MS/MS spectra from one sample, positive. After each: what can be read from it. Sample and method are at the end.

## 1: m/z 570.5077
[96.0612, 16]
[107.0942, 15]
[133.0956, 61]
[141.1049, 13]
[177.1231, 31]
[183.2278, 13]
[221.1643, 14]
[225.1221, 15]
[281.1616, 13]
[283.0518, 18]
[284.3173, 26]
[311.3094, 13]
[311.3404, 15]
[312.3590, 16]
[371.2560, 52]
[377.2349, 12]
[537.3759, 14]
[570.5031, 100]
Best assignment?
Small ions: 133.0956 C5H13N2O2+. Formula: undetermined. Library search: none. Elutes at 12.0 min.

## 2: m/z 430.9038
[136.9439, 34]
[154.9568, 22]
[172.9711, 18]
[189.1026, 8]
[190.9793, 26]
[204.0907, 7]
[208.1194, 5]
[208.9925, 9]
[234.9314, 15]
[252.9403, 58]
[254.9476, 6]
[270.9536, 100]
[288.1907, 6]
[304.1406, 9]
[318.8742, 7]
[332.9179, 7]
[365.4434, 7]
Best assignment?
Likely inorganic or metal-containing ion. Elutes at 4.8 min.

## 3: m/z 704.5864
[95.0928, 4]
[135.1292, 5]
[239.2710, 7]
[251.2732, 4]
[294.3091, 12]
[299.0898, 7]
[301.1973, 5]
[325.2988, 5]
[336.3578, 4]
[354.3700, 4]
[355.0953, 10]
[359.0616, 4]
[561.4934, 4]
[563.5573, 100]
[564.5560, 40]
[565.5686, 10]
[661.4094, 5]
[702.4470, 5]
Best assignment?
Formula candidates: C43H78NO6+ (72% of fragment height). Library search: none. Elutes at 11.6 min.

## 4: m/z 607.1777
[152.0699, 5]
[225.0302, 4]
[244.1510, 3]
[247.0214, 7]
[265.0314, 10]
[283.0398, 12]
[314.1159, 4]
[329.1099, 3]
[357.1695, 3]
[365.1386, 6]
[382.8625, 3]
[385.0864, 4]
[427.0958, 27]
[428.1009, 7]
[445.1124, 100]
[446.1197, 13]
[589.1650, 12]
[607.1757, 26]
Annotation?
Neutral losses: H2O to 589.1650. Formula candidates: C27H31N2O14+ (87% of fragment height). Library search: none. Elutes at 5.7 min.

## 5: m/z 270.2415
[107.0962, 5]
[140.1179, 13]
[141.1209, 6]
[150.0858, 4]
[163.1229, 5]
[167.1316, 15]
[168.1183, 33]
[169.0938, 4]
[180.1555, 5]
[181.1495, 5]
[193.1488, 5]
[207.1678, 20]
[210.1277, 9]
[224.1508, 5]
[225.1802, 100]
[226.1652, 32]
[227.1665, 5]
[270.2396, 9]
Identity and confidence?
Best ion formula, uncertain: C16H32NO2+. A better scan would help confirm this. Much of the strong signal is not assigned to this ion. Elutes at 13.0 min.

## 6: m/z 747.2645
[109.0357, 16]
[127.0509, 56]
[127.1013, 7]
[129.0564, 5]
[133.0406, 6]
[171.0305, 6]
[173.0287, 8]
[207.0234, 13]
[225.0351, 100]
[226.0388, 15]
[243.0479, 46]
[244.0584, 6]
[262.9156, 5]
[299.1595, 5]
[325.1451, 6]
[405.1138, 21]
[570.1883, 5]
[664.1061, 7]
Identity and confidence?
Formula candidates: C28H47N2O21+ (83% of fragment height). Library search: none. Elutes at 6.1 min.

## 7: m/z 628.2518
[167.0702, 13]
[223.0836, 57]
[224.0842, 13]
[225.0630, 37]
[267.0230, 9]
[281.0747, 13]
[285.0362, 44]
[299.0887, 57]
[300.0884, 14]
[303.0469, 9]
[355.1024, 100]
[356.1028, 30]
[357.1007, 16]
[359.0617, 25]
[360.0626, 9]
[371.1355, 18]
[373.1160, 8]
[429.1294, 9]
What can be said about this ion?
Likely siloxane background ion. A better scan would help confirm this. Elutes at 12.4 min.

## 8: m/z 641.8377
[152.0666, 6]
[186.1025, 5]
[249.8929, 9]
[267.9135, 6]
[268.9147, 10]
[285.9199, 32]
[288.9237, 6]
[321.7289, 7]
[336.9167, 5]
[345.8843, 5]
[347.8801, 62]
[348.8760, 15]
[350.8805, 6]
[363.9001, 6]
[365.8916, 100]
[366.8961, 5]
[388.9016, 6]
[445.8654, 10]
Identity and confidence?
Likely inorganic or metal-containing ion. Elutes at 5.0 min.

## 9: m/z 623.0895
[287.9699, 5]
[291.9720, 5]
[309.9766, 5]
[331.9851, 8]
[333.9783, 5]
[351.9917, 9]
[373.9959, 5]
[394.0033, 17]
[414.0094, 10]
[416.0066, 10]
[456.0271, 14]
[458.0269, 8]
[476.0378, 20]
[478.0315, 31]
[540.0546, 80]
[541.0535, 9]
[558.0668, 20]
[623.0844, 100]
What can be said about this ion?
Formula candidates: C18H29N2O18P2+ (100% of fragment height). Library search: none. Elutes at 14.3 min.

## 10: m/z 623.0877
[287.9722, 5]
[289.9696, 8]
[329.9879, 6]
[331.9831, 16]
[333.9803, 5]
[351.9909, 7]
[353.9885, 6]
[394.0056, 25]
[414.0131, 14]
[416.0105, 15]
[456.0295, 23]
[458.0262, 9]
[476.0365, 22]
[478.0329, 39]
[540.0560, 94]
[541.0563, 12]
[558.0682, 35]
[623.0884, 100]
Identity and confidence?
Formula candidates: C18H29N2O18P2+ (100% of fragment height). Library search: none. Elutes at 14.9 min.

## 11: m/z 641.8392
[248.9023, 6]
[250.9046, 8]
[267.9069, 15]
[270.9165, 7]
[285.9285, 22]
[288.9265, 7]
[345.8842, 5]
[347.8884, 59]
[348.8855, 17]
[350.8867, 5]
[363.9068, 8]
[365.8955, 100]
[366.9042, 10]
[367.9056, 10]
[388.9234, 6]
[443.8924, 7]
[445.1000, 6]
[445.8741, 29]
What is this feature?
Likely inorganic or metal-containing ion. A better scan would help confirm this. Elutes at 4.9 min.

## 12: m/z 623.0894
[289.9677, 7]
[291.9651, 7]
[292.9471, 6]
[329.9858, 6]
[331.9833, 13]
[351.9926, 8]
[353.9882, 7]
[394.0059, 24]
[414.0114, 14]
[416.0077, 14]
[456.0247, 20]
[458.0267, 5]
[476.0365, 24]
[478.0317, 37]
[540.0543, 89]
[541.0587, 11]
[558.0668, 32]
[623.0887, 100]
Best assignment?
Formula candidates: C18H29N2O18P2+ (100% of fragment height). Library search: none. Elutes at 19.2 min.

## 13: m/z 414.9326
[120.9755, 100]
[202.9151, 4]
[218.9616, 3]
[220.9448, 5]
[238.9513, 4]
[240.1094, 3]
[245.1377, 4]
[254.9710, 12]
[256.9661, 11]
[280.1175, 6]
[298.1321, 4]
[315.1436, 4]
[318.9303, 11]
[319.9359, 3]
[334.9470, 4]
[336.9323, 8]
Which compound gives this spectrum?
Likely inorganic or metal-containing ion. A better scan would help confirm this. Elutes at 4.9 min.

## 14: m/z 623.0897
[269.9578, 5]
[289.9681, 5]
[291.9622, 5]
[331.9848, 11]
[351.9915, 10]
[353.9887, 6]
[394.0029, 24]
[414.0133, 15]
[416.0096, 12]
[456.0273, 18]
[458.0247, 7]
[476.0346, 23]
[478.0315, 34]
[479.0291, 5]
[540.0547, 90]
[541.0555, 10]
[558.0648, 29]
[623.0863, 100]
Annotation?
Formula candidates: C18H29N2O18P2+ (100% of fragment height). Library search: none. Elutes at 14.5 min.

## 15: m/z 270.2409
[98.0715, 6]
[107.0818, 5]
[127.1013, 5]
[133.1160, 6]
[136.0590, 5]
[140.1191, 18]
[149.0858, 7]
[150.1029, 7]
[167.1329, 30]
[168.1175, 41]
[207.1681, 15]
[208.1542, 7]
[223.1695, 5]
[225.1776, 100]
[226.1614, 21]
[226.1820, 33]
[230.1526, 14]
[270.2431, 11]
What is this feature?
Best ion formula, uncertain: C16H32NO2+. A better scan would help confirm this. Much of the strong signal is not assigned to this ion. Elutes at 14.0 min.

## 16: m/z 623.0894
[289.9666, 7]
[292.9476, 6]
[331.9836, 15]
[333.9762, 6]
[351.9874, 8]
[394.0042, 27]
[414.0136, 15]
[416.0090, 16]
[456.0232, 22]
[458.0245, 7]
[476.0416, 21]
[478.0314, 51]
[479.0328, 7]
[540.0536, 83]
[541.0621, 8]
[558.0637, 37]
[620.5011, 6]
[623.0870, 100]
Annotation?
Formula candidates: C18H29N2O18P2+ (97% of fragment height). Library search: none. Elutes at 12.2 min.

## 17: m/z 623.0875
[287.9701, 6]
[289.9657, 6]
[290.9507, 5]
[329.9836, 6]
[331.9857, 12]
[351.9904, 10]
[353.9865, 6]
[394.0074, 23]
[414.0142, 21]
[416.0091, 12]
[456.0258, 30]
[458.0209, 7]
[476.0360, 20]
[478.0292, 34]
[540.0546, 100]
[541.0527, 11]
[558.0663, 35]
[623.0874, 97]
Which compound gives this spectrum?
Formula candidates: C18H29N2O18P2+ (100% of fragment height). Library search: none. Elutes at 14.4 min.

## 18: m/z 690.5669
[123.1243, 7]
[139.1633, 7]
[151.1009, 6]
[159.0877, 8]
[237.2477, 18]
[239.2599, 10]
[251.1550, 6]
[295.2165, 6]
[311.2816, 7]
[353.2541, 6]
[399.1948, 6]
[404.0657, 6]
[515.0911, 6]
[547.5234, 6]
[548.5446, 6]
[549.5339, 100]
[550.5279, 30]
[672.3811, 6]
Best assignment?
Formula candidates: C42H76NO6+ (64% of fragment height). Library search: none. Elutes at 10.1 min.

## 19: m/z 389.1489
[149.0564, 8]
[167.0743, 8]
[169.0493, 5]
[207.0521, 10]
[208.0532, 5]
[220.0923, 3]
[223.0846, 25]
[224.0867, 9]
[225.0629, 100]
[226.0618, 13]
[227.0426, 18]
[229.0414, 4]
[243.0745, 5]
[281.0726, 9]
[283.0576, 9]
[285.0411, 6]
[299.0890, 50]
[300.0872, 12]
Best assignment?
Likely metal adduct ion. Elutes at 11.2 min.

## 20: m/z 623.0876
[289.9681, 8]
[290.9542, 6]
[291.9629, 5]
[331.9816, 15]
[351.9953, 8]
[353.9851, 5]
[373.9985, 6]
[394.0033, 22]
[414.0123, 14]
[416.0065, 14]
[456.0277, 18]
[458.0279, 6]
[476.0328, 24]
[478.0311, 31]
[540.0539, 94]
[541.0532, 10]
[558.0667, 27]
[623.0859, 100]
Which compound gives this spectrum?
Formula candidates: C18H29N2O18P2+ (100% of fragment height). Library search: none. Elutes at 10.1 min.

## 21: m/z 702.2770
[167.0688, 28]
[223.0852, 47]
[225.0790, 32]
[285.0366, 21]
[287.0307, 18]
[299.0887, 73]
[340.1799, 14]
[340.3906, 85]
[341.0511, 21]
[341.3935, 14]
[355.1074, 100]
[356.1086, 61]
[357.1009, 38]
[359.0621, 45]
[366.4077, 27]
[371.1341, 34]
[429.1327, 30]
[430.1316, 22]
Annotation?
Likely siloxane background ion. A better scan would help confirm this. Elutes at 12.8 min.

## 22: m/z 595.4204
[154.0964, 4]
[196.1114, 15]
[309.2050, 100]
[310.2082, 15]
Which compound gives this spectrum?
Best ion formula, uncertain: C32H60NaO8+. Elutes at 9.8 min.

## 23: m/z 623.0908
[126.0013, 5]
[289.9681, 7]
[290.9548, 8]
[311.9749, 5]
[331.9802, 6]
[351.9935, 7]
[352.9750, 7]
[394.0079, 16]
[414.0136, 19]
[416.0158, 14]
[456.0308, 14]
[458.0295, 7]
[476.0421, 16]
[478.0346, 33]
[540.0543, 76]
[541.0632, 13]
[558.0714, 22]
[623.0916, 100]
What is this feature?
Formula candidates: C18H29N2O18P2+ (100% of fragment height). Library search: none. Elutes at 14.3 min.

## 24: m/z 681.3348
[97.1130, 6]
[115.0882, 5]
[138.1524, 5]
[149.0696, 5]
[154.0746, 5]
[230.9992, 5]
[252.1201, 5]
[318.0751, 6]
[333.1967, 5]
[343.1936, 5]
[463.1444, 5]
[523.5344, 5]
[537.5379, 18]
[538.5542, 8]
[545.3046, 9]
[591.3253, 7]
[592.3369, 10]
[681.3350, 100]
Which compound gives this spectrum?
Small ions: 115.0882 C5H11N2O+. Formula: undetermined. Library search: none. Elutes at 19.1 min.

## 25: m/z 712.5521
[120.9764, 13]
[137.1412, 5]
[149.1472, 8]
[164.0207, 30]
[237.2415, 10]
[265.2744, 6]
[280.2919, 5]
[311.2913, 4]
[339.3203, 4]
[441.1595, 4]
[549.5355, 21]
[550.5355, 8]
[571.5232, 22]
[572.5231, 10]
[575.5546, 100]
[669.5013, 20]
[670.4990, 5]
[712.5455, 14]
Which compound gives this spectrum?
Formula candidates: C44H74NO6+ (75% of fragment height); C37H79NO9P+ (79% of fragment height). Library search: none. Elutes at 18.9 min.

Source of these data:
Study organism: Colostethus panamansis
Acquired on: maXis
Extract: ethyl acetate
Medium: R2A broth
Setting: dorsal skin
Project: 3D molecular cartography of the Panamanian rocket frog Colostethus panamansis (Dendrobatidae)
